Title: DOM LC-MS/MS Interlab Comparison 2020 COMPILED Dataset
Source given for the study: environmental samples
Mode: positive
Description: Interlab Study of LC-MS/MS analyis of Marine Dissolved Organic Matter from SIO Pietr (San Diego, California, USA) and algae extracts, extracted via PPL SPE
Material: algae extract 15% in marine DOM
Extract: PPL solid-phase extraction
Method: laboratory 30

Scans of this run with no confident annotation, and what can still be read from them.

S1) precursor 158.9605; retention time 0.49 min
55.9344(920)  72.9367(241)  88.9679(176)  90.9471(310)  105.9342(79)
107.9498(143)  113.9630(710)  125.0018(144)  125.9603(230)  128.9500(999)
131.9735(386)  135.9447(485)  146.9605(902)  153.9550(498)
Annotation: Reads as inorganic or metal-containing ion.

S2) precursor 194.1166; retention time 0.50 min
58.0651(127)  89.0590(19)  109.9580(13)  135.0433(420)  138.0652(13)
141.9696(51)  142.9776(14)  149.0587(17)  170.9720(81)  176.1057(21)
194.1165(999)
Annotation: C11H16NO2+; most likely C11H16NO2 as [M]+. No structure assigned.
Peak formulas, by exact mass: 58.0651 C3H8N+; 135.0433 C8H7O2+ (C3H9N lost); 149.0587 C9H9O2+ (C2H7N lost); 176.1057 C11H14NO+ (H2O lost); 194.1165 C11H16NO2+ (precursor)
Chance of each structure for C11H16NO2 [M]+: (4-carboxyphenyl)methyl-trimethylazanium, C[N+](C)(C)Cc1ccc(C(=O)O)cc1, p=51%; (3-carboxyphenyl)methyl-trimethylazanium, C[N+](C)(C)Cc1cccc(C(=O)O)c1, p=6%; other, p=43%

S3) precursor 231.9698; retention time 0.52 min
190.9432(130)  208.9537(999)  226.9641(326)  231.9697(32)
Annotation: Reads as inorganic or metal-containing ion.

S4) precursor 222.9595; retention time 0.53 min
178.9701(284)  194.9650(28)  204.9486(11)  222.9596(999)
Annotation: Reads as inorganic or metal-containing ion.

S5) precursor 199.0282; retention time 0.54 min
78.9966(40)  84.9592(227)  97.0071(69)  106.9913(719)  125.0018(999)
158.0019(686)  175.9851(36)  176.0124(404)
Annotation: Likely calcium adduct ion: CaC8H7N4+.

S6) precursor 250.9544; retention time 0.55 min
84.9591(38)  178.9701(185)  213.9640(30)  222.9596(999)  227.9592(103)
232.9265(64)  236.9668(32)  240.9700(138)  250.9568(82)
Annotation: Reads as inorganic or metal-containing ion.

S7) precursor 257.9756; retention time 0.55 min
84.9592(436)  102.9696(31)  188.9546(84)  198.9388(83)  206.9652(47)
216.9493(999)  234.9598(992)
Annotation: Reads as inorganic or metal-containing ion.

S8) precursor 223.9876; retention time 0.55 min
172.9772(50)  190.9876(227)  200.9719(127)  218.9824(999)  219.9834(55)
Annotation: Reads as metal adduct ion.

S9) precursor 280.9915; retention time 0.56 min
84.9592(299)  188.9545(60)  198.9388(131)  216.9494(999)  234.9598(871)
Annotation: Reads as inorganic or metal-containing ion.

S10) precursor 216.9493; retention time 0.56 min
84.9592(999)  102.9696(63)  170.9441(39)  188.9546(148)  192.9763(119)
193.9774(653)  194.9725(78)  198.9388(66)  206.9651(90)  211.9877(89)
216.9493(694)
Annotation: Reads as inorganic or metal-containing ion.

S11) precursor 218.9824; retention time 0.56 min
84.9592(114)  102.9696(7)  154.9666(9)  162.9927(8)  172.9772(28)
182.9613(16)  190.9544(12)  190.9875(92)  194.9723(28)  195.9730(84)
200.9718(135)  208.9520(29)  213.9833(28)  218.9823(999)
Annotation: Reads as inorganic or metal-containing ion.

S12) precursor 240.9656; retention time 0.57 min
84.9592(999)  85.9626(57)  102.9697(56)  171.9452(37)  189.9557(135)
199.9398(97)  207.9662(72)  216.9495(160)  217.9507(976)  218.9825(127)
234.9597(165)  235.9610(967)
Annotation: Reads as inorganic or metal-containing ion.

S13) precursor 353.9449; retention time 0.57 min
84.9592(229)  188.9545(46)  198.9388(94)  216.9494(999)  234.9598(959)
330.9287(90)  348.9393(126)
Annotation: Reads as inorganic or metal-containing ion.

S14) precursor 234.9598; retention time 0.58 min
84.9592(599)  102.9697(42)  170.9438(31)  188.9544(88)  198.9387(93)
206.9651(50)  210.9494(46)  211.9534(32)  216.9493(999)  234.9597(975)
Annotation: Reads as inorganic or metal-containing ion.

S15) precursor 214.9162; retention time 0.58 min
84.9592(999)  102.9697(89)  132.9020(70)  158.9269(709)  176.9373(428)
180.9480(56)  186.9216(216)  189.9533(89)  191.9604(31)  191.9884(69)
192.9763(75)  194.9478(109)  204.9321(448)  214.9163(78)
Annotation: Reads as inorganic or metal-containing ion.

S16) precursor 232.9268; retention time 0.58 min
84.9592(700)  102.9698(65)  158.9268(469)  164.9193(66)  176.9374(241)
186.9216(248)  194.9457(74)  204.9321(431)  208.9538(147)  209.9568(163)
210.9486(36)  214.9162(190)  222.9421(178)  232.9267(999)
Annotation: Reads as inorganic or metal-containing ion.

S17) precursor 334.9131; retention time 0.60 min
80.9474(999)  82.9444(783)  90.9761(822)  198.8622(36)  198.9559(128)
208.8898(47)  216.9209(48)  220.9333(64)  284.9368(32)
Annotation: Reads as inorganic or metal-containing ion.

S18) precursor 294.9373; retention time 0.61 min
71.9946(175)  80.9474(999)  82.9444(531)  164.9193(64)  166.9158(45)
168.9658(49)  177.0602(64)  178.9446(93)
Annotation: Reads as inorganic or metal-containing ion.

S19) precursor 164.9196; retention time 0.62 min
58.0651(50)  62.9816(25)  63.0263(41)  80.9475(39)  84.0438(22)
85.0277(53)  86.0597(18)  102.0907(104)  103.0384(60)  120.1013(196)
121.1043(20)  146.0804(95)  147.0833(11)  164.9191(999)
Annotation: Not annotated.

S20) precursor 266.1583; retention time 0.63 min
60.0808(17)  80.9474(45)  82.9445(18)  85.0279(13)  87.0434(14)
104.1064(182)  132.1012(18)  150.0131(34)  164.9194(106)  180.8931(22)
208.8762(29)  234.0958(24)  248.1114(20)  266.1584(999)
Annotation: Best ion formula, uncertain: C11H24NO6+. This scan alone may not settle the call.

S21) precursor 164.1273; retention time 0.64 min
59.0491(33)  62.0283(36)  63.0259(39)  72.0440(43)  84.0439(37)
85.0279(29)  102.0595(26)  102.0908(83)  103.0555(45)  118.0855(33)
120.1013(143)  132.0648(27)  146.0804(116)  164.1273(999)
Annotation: C7H18NO3+; most likely C7H18NO3 as [M]+. No structure assigned.
Peak formulas, by exact mass: 59.0491 C3H7O+; 72.0440 C3H6NO+ (C4H12O2 lost); 84.0439 C4H6NO+ (C3H12O2 lost); 85.0279 C4H5O2+ (C3H13NO lost); 102.0908 C5H12NO+ (C2H6O2 lost); 118.0855 C5H12NO2+ (C2H6O lost); 120.1013 C5H14NO2+ (C2H4O lost); 164.1273 C7H18NO3+ (precursor)
Chance of each structure for C7H18NO3 [M]+: tris(2-hydroxyethyl)-methylazanium, C[N+](CCO)(CCO)CCO, p=22%; other, p=78%

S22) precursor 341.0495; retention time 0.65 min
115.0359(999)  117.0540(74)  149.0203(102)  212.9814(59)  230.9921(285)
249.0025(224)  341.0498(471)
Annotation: [M+Na]+ of C9H18O10S; a weak lead is O=S(=O)(O)CC1OC(OCC(O)CO)C(O)C(O)C1O or something close to it. Likely class: Glycerolipids.
Peak formulas, by exact mass: 115.0359 C3H8NaO3+; 117.0540 C5H9O3+; 249.0025 C6H10NaO7S+ (C3H8O3 lost); 341.0498 C9H18NaO10S+ (precursor)
Chance of each structure for C9H18O10S [M+Na]+: O=S(=O)(O)CC1OC(OCC(O)CO)C(O)C(O)C1O, p=62%; O=S(=O)(O)CC1OC(OC(CO)CO)C(O)C(O)C1O, p=13%; other, p=25%

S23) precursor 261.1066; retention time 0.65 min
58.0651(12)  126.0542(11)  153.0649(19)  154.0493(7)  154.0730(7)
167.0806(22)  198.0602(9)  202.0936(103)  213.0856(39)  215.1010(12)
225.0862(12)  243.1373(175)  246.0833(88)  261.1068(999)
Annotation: C10H17N2O6+; most likely C10H16N2O6 as [M+H]+. No structure assigned. Likely class: Carboxylic acids and derivatives.
Peak formulas, by exact mass: 58.0651 C3H8N+; 126.0542 C6H8NO2+; 153.0649 C7H9N2O2+; 167.0806 C8H11N2O2+ (C2H6O4 lost); 213.0856 C9H13N2O4+ (CH4O2 lost); 215.1010 C9H15N2O4+ (CH2O2 lost); 225.0862 C10H13N2O4+ (2 H2O lost); 246.0833 C9H14N2O6+•; 261.1068 C10H17N2O6+ (precursor)
Chance of each structure for C10H16N2O6 [M+H]+: COC1=C(N)CC(O)(CO)C(O)C1=NCC(=O)O (in silico), p=12%; COC1=C(N)C(O)C(O)(CO)CC1=NCC(=O)O (in silico), p=7%; other, p=81%

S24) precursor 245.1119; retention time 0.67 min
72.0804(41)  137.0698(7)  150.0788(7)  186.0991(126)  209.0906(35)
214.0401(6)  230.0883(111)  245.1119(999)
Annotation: [M+H]+ of C10H16N2O5, probably Palythine, COC1=C(NCC(=O)O)CC(O)(CO)CC1=N. Likely class: Carboxylic acids and derivatives.
Peak formulas, by exact mass: 72.0804 C4H10N+; 137.0698 C7H9N2O+; 209.0906 C10H13N2O3+ (2 H2O lost); 230.0883 C9H14N2O5+•; 245.1119 C10H17N2O5+ (precursor)
Chance of each structure for C10H16N2O5 [M+H]+: Palythine, COC1=C(NCC(=O)O)CC(O)(CO)CC1=N, p=77%; other, p=23%

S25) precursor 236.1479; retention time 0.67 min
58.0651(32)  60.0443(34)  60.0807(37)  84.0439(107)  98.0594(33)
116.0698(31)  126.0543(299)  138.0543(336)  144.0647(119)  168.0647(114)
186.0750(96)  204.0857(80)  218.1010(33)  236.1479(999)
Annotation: Best ion formula, uncertain: C10H22NO5+. This spectrum alone may not be enough to confirm it.
Peak formulas, by exact mass: 58.0651 C3H8N+; 60.0443 C2H6NO+; 60.0807 C3H10N+; 84.0439 C4H6NO+; 98.0594 C5H8NO+; 116.0698 C5H10NO2+; 126.0543 C6H8NO2+; 138.0543 C7H8NO2+ (C3H14O3 lost); 236.1479 C10H22NO5+ (precursor)
Chance of each structure for C10H21NO5 [M]+: C[N+](C)(C)C(CCOCC(O)CO)C(=O)[O-], p=30%; other, p=70%

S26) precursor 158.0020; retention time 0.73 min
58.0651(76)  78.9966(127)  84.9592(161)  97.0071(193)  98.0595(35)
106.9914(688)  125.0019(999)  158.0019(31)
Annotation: Likely calcium adduct ion: CaC6H4N3+.

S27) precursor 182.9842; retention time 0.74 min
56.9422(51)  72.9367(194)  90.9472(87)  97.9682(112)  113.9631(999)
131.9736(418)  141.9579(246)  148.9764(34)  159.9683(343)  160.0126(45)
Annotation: Reads as inorganic or metal-containing ion.

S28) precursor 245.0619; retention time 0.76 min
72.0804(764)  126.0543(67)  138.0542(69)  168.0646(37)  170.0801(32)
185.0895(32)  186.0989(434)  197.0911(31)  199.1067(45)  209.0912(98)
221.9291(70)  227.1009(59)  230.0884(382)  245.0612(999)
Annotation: By mass alone: 138.0542 C7H8NO2+, 126.0543 C6H8NO2+.

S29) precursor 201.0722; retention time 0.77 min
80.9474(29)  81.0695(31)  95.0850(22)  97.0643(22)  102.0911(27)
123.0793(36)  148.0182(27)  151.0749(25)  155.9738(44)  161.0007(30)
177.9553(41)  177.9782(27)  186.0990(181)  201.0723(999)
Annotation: Best ion formula, uncertain: C7H14NaO5+. This spectrum alone may not be enough to confirm it.
